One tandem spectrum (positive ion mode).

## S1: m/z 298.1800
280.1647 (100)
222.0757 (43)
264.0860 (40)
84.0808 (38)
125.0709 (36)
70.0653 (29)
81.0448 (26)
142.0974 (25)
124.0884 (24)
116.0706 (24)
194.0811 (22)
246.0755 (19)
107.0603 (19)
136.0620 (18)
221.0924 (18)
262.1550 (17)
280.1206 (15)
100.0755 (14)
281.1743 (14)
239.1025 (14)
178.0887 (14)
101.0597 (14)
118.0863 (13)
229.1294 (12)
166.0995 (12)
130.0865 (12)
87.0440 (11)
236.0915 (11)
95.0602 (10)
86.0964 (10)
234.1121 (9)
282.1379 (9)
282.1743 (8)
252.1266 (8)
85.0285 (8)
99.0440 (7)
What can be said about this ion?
Small ions: 130.0865 C6H12NO2+, 118.0863 C5H12NO2+, 116.0706 C5H10NO2+, 107.0603 C6H7N2+, 95.0602 C5H7N2+, 87.0440 C4H7O2+, 86.0964 C5H12N+, 85.0285 C4H5O2+, 84.0808 C5H10N+, 81.0448 C4H5N2+, 70.0653 C4H8N+. Commonly read as 84.0808 (lysine or pipecolate immonium), 70.0653 (proline immonium), though other structures fit. It comes off at 34 s.

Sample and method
Species: Homo sapiens
MS platform: Q Exactive
Preparation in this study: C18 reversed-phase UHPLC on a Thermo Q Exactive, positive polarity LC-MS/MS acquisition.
Material: feces
Method: C18 RP-UHPLC, positive mode, Q Exactive
Title: ONR HumanStudy
Tags: Sleep
